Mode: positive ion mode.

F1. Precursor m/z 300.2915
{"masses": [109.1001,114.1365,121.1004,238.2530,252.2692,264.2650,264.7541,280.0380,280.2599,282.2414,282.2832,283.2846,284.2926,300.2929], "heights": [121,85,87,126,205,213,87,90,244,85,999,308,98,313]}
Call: The ion is C18H38NO2+. RT 323 s.

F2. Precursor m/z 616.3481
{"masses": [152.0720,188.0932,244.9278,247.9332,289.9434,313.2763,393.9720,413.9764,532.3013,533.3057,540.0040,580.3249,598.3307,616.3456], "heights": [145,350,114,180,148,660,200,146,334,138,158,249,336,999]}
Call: Best ion formula, uncertain: C27H55NO12P+. This scan alone may not settle the call. RT 340 s.

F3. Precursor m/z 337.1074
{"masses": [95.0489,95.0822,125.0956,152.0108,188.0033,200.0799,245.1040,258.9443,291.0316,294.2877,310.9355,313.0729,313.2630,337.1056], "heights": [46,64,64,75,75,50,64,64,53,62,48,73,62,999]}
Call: The ion is C18H18NaO5+. This ion alone may not settle the call. RT 339 s.

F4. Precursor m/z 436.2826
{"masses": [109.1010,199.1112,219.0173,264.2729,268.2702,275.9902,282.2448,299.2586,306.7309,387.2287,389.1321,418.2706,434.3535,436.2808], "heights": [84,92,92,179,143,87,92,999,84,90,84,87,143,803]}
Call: Best ion formula, uncertain: C21H43NO6P+. This scan alone may not settle the call. RT 340 s.
Assigned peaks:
- 436.2808 precursor
- 418.2706 C21H41NO5P+ (H2O lost)
- 387.2287 C20H36O5P+ (CH7NO lost)
- 299.2586 C18H35O3+
- 282.2448 C17H32NO2+
- 109.1010 C8H13+

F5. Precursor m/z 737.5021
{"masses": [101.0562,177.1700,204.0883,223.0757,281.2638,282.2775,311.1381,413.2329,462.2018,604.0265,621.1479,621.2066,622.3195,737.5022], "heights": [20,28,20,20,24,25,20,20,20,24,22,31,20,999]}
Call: Best ion formula, uncertain: C36H74NaO13+. This ion alone may not settle the call. RT 326 s.

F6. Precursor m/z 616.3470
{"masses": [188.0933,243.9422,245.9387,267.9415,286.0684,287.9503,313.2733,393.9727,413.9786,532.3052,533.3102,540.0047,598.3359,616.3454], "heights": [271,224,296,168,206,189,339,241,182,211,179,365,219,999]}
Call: The ion is C27H55NO12P+. This scan alone may not settle the call. RT 337 s.

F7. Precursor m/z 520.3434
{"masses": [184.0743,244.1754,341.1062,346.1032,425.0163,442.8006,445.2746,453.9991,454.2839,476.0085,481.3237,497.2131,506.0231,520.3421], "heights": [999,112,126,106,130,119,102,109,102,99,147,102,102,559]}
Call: C26H51NO7P+; most likely C26H50NO7P as [M+H]+. No structure assigned. Likely class: Glycerophospholipids. This scan alone may not settle the call. RT 343 s.
Assigned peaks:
- 520.3421 precursor
- 445.2746 C23H42O6P+ (C3H9NO lost)
- 184.0743 C5H15NO4P+

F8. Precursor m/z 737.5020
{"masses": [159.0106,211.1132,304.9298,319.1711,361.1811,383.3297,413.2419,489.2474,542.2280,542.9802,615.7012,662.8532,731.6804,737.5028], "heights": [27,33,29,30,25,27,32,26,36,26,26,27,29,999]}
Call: Best ion formula, uncertain: C36H74NaO13+. This ion alone may not settle the call. RT 324 s.

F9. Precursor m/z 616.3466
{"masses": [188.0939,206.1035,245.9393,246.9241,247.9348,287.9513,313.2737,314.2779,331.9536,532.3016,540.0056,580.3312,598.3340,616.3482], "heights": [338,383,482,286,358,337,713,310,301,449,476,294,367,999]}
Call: The ion is C27H55NO12P+. This scan alone may not settle the call. RT 338 s.

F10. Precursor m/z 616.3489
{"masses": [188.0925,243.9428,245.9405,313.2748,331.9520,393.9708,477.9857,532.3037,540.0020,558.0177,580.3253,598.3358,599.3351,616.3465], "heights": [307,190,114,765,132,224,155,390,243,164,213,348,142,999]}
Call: C27H55NO12P+; most likely C27H54NO12P as [M+H]+. No structure assigned. Likely class: Glycerophospholipids. RT 339 s.
Assigned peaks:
- 616.3465 precursor
- 598.3358 C27H53NO11P+ (H2O lost)
- 580.3253 C27H51NO10P+ (2 H2O lost)
- 532.3037 C26H47NO8P+ (CH8O4 lost)
- 313.2748 C19H37O3+
- 188.0925 C8H14NO4+
Possible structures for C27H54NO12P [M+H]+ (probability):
- CCCCCCCCCCCCCCCC(=O)OCC(O)COP(=O)(O)OCCNCC1(O)OCC(O)C(O)C1O: 0.33
- CCCCCCCCCCCCCCCC(=O)OC(CO)COP(=O)(O)OCCNCC1(O)OCC(O)C(O)C1O: 0.21
- none of these: 0.46

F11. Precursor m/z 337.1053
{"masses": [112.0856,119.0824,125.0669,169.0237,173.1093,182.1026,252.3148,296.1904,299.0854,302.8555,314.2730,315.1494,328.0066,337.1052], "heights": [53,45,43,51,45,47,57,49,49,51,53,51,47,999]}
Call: The ion is C18H18NaO5+. This ion alone may not settle the call. RT 338 s.

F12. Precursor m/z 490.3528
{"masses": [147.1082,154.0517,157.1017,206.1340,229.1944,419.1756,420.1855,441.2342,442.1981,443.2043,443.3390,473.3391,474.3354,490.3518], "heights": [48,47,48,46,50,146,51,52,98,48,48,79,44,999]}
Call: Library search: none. No formula scored well. Small ions: 157.1017 C12H13+. RT 326 s.

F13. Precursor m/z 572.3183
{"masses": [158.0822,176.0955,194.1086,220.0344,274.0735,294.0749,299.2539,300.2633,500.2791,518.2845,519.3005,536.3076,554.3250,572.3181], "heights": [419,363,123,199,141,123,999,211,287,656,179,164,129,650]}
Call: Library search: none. No formula scored well. RT 327 s.

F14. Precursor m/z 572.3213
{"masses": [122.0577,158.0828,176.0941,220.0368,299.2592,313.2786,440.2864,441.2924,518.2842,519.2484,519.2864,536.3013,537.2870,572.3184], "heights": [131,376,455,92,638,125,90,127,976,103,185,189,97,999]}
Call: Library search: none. No formula scored well. Neutral losses: 2 H2O to 536.3013. RT 327 s.

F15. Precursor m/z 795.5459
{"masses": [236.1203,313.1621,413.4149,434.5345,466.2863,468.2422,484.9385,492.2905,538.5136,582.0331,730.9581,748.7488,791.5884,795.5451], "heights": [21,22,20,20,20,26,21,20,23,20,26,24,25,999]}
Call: Best ion formula, uncertain: C39H80NaO14+. This ion alone may not settle the call. RT 341 s.

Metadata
Organism: Homo sapiens
Acquired on: impact
This injection: material: feces; time: day 0; extract: ethanol-water (9:1); clinical group: healthy; method: C18 reverse phase, ESI positive, Maxis Impact HD
Data set: Malawi Legume Study
Keywords: Stool, metabolomics
MassIVE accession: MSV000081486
